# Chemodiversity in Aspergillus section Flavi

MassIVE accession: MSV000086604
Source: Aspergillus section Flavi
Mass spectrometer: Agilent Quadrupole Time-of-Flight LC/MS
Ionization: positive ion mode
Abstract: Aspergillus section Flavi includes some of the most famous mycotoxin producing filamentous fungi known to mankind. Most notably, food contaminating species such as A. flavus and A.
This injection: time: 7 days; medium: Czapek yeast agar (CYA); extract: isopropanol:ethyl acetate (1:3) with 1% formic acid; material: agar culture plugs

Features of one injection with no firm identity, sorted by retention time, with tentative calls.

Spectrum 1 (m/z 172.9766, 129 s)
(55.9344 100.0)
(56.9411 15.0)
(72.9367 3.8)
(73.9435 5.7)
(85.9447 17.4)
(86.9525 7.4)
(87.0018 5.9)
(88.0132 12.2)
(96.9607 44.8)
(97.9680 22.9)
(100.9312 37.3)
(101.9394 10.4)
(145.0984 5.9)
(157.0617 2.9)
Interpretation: Reads as inorganic or metal-containing ion.

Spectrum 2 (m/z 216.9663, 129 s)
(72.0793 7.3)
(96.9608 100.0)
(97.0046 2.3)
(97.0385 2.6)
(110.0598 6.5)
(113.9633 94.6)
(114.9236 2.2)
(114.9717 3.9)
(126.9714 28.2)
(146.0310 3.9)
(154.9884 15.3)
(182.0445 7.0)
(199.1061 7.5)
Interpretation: Reads as inorganic or metal-containing ion.

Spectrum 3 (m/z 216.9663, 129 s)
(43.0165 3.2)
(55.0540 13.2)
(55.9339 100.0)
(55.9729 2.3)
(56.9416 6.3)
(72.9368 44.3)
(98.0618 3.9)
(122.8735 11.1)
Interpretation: Reads as inorganic or metal-containing ion.

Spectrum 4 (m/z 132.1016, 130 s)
(43.0165 27.0)
(43.0535 72.0) "C3H7+ loss of C3H7NO2"
(44.0488 85.1) "C2H6N+ loss of C4H8O2"
(55.9342 30.7)
(58.0637 14.4)
(69.0693 79.2) "C5H9+ loss of CH5NO2"
(69.0851 11.7)
(69.1014 4.3)
(72.0801 27.1) "C4H10N+ loss of C2H4O2"
(86.0959 100.0) "C5H12N+ loss of CH2O2"
(90.9762 13.0)
(98.9748 17.2)
Interpretation: Tentatively Isoleucine, CCC(C)C(N)C(=O)O or a related isomer (C6H13NO2, [M+H]+).
Candidates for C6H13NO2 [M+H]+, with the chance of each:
  63% Isoleucine, CCC(C)C(N)C(=O)O
  16% Leucine, CC(C)CC(N)C(=O)O
  21% none of these

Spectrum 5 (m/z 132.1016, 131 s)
(41.0379 100.0) "C3H5+ loss of C3H9NO2"
(41.0627 4.4)
(44.0488 11.2) "C2H6N+ loss of C4H8O2"
(51.9113 2.5)
(55.9340 6.4)
(56.0491 26.8) "C3H6N+ loss of C3H8O2"
(56.9637 20.8)
(57.0561 9.3)
(72.9364 5.4)
Interpretation: C6H14NO2+; most likely C6H13NO2 as [M+H]+. No structure assigned. Class: Carboxylic acids and derivatives.
Candidates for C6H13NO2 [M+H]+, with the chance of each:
  36% Leucine, CC(C)CC(N)C(=O)O
  20% Isoleucine, CCC(C)C(N)C(=O)O
  44% none of these

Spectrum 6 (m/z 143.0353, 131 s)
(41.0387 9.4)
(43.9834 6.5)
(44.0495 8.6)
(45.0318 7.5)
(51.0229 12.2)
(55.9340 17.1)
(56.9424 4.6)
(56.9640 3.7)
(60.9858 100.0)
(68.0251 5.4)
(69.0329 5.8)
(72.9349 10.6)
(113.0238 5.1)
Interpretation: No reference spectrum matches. No confident formula. Fragments with one fitting formula: 51.0229 C4H3+, 41.0387 C3H5+.

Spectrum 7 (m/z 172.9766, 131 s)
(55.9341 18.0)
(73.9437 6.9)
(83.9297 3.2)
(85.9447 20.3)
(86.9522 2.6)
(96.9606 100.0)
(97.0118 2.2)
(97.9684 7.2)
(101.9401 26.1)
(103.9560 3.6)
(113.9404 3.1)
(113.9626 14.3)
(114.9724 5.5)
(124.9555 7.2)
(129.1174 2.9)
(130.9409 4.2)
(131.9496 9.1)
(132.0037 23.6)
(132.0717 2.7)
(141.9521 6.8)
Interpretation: Reads as inorganic or metal-containing ion.

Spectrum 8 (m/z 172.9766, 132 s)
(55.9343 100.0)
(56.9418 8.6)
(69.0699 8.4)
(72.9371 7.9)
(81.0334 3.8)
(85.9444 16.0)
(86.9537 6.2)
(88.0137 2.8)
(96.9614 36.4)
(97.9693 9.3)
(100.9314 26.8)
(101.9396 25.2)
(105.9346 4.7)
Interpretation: Reads as inorganic or metal-containing ion.

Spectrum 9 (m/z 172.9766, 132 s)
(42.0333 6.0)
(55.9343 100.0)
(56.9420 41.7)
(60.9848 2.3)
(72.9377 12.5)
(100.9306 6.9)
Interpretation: Reads as inorganic or metal-containing ion.

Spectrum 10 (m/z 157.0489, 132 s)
(41.0381 24.1) "C3H5+ loss of C4H4O4"
(41.0674 6.6)
(51.0230 24.8) "C4H3+ loss of C3H6O4"
(55.0180 12.6) "C3H3O+ loss of C4H6O3"
(55.0846 4.1)
(56.9652 38.1)
(57.0329 58.4) "C3H5O+ loss of C4H4O3"
(60.9864 24.5)
(67.0170 54.4) "C4H3O+ loss of C3H6O3"
(68.9975 100.0) "C3HO2+ loss of C4H8O2"
(69.0371 9.2)
(76.9691 6.4)
(84.0202 18.1)
(85.0278 48.8) "C4H5O2+ loss of C3H4O2"
(97.0289 24.9) "C5H5O2+ loss of C2H4O2"
Interpretation: Best ion formula, uncertain: C7H9O4+.
Candidates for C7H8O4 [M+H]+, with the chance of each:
  13% Epispaeropsidone, COC1=CC(=O)C2OC2C1O
  4% 4,6-dimethoxypyran-2-one, COc1cc(OC)oc(=O)c1
  4% 2,6-dimethoxypyran-4-one, COc1cc(=O)cc(OC)o1
  79% none of these

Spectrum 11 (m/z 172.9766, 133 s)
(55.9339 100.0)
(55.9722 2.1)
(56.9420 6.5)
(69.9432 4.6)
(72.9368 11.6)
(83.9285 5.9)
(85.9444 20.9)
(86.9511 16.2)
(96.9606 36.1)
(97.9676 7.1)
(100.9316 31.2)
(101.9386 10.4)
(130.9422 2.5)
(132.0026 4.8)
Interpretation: Reads as inorganic or metal-containing ion.

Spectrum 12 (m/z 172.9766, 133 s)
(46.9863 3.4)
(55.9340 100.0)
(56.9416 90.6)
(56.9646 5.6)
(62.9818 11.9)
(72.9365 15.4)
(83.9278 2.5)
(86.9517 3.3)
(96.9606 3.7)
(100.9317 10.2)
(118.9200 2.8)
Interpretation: Reads as inorganic or metal-containing ion.

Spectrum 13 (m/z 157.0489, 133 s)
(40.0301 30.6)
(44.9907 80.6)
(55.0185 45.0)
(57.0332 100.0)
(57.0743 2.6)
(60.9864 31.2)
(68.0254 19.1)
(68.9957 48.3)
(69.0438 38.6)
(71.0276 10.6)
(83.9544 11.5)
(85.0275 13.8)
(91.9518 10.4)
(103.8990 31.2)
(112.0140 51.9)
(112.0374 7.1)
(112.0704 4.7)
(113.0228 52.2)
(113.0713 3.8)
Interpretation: Best ion formula, uncertain: C7H9O4+. This scan alone may not settle the call.

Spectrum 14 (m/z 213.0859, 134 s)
(113.9402 4.9)
(125.0704 30.2) "C6H9N2O+ loss of C3H4O3"
(125.9867 11.8)
(126.9710 6.7)
(153.0669 3.0)
(195.0762 100.0) "C9H11N2O3+ loss of H2O"
(213.0876 3.9) "C9H13N2O4+ precursor"
Interpretation: Best ion formula, uncertain: C9H13N2O4+. This scan alone may not settle the call.

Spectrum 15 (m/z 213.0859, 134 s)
(55.9341 14.0)
(56.9646 8.9)
(70.0648 100.0) "C4H8N+ loss of C5H5NO4"
(99.0612 12.1)
(125.0705 25.2) "C6H9N2O+ loss of C3H4O3"
Interpretation: Best ion formula, uncertain: C9H13N2O4+. This scan alone may not settle the call.

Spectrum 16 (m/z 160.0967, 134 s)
(43.0168 23.7) "C2H3O+ loss of C5H11NO2"
(44.0126 22.4) "CH2NO+ loss of C6H12O2"
(55.0535 84.2) "C4H7+ loss of C3H7NO3"
(55.9339 21.1)
(56.0488 100.0) "C3H6N+ loss of C4H8O3"
(56.0711 5.8)
(70.0290 38.5) "C3H4NO+ loss of C4H10O2"
(70.0639 38.9)
(70.0976 2.4)
(72.9368 47.1)
(82.0649 3.6)
(100.0754 44.1) "C5H10NO+ loss of C2H4O2"
Interpretation: Likely C2:0 N-Acyl 5-aminovaleric acid, CC(=O)NCCCCC(=O)O (C7H13NO3, [M+H]+).
Candidates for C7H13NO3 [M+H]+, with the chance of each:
  71% C2:0 N-Acyl 5-aminovaleric acid, CC(=O)NCCCCC(=O)O
  29% none of these

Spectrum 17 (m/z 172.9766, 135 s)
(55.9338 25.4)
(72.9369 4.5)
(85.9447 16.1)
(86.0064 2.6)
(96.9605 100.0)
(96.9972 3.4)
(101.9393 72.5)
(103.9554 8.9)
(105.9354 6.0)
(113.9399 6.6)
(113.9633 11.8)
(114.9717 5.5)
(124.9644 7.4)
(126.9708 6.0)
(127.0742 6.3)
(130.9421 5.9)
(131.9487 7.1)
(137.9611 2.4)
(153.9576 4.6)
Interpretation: Reads as inorganic or metal-containing ion.

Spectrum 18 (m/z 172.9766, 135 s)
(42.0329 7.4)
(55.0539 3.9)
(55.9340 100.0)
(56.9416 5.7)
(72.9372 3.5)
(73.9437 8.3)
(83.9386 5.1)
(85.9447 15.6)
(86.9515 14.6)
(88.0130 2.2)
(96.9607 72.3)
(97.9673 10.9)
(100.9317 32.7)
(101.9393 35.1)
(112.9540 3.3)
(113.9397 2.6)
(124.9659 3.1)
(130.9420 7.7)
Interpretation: Reads as inorganic or metal-containing ion.

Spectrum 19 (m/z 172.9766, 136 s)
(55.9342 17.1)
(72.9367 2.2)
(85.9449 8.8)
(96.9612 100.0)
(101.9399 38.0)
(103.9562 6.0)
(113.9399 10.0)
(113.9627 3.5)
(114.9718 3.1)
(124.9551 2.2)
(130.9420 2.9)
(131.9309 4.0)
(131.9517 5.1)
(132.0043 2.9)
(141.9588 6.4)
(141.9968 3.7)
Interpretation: Reads as inorganic or metal-containing ion.
